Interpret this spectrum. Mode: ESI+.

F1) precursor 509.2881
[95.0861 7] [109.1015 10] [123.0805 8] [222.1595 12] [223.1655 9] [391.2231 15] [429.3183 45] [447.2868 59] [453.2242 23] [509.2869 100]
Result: Peaks explained: 447.2868 C28H40NaO3+, 109.1015 C8H13+, 95.0861 C7H11+. Ion formula probably C29H42NaO6+. Estimated probability 0.57. Elutes at 654 s.

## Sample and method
Instrument: Q Exactive
Method: IODA acquisition, positive mode
Run type: blank
Project: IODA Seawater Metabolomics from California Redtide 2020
